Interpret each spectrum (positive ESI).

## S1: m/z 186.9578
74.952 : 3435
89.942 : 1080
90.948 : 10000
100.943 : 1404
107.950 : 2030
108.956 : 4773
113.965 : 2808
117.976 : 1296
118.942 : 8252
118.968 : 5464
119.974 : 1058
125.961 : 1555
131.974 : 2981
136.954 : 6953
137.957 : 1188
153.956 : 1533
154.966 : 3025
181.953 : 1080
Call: Likely inorganic or metal-containing ion. This scan alone may not settle the call. Estimated probability 0.78. Eluted at 0.2 min.

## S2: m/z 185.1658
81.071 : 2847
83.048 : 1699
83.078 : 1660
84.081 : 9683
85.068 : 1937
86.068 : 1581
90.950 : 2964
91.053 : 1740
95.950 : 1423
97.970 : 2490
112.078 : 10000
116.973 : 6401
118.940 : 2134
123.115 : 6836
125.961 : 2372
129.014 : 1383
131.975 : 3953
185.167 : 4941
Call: Best ion formula, uncertain: C10H21N2O+. This scan alone may not settle the call. Some main peaks are unassigned, so the spectrum may be mixed. Eluted at 0.5 min.

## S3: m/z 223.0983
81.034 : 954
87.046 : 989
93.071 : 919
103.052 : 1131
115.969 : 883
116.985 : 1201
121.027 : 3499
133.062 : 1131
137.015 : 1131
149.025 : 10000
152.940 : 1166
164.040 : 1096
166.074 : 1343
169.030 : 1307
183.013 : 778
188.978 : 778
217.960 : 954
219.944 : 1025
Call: Best ion formula, uncertain: C12H15O4+. This scan alone may not settle the call. Some main peaks are unassigned, so the spectrum may be mixed. Eluted at 0.7 min.

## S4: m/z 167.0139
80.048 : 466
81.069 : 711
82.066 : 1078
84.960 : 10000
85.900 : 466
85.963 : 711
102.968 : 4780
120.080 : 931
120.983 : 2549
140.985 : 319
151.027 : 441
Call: Likely inorganic or metal-containing ion. Estimated probability 0.80. Eluted at 0.8 min.

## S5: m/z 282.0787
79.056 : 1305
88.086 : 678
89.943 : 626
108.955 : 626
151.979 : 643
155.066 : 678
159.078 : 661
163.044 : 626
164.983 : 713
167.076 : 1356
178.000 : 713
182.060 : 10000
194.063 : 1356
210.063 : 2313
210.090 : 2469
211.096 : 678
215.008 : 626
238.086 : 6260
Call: Low-mass fragments fit 88.086 C3H10N3+, 79.056 C6H7+. No formula scored well. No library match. Eluted at 1.3 min.

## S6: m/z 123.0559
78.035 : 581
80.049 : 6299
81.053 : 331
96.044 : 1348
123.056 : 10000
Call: Losses from the precursor: HCN to 96.044, HNCO to 80.049. Fragment formulas: 96.044 C5H6NO+, 80.049 C5H6N+, 78.035 C5H4N+. Likely Nicotinamide, NC(=O)c1cccnc1 (C6H6N2O, [M+H]+). Class: Pyridines and derivatives. Estimated probability 0.90. Eluted at 1.4 min.
Structure candidates for C6H6N2O [M+H]+, most likely first: 0.90 Nicotinamide, NC(=O)c1cccnc1 | 0.10 other

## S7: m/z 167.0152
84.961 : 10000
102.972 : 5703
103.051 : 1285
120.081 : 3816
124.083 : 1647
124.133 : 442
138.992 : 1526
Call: Likely inorganic or metal-containing ion. Estimated probability 0.80. Eluted at 2.2 min.

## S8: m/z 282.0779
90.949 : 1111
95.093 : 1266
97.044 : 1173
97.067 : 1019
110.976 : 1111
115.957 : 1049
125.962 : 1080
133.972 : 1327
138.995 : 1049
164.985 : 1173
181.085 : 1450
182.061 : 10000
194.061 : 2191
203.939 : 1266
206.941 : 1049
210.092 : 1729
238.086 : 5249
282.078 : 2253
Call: Losses from the precursor: CO2 to 238.086. Best ion formula, uncertain: C16H12NO4+. This scan alone may not settle the call. Estimated probability 0.75. Eluted at 2.2 min.

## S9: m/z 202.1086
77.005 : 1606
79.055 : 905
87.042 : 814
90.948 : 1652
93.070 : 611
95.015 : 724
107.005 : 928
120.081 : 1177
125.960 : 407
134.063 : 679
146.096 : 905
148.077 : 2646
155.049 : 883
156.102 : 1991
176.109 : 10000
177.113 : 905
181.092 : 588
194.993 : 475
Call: Losses from the precursor: CH2O2 to 156.102, 3 H2O to 148.077. Low-mass fragments fit 79.055 C6H7+. No formula scored well. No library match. Eluted at 2.4 min.

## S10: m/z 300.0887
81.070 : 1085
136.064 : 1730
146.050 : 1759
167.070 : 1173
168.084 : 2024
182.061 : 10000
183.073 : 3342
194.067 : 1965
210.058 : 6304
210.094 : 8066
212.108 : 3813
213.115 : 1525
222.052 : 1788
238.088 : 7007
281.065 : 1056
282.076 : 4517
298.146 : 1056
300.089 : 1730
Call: Best ion formula, uncertain: C16H14NO5+. This scan alone may not settle the call. Eluted at 2.4 min.

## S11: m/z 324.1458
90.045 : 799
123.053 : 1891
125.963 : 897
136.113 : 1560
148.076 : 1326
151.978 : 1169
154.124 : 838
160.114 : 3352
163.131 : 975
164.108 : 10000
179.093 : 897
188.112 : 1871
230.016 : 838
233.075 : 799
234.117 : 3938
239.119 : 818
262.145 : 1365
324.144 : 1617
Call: Low-mass fragments fit 154.124 C9H16NO+, 136.113 C9H14N+. No formula scored well. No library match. Eluted at 2.4 min.

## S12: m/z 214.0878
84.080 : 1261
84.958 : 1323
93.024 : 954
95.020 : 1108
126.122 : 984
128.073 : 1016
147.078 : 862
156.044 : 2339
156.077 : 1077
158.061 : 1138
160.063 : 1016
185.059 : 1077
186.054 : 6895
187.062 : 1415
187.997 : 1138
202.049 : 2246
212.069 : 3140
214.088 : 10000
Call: Tentative formulas, best first: C13H12NO2+ 0.62. Under C13H12NO2+: assigned ions: 186.054 C11H8NO2+, 185.059 C12H9O2+, 158.061 C10H8NO+, 156.044 C10H6NO+. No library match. Eluted at 2.4 min.

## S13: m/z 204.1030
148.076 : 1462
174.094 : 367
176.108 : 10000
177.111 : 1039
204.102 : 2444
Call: Losses from the precursor: CO to 176.108. Peaks explained: 176.108 C11H14NO+, 148.076 C9H10NO+. C12H14NO2+; most likely C12H13NO2 as [M+H]+. No structure assigned. Class: Indoles and derivatives. Estimated probability 0.84. Eluted at 2.4 min.
Structure candidates for C12H13NO2 [M+H]+, most likely first: 0.37 1-ethyl-5-hydroxy-2-methylindole-3-carbaldehyde, CCn1c(C)c(C=O)c2cc(O)ccc21 | 0.63 other

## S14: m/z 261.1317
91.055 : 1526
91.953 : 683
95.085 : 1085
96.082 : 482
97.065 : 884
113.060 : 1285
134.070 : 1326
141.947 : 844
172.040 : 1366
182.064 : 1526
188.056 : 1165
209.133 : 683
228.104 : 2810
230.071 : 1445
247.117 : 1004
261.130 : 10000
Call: Low-mass fragments fit 96.082 C6H10N+, 91.055 C7H7+. Commonly read as 91.055 (benzyl or tropylium), though other structures fit. No formula scored well. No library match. Eluted at 2.4 min.

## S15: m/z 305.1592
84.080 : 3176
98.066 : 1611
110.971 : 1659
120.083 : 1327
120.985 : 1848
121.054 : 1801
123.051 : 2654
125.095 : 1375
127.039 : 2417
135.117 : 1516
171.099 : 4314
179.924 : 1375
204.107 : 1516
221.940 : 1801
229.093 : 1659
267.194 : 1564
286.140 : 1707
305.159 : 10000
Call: Losses from the precursor: C6H12O6 to 125.095. Low-mass fragments fit 135.117 C10H15+, 84.080 C5H10N+. Commonly read as 84.080 (lysine or pipecolate immonium), though other structures fit. No formula scored well. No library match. Eluted at 2.4 min.

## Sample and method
Acquired on: maXis
Study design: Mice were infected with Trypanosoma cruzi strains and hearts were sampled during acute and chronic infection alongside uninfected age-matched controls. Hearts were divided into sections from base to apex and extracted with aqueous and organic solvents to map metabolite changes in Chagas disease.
Run type: blank
Title: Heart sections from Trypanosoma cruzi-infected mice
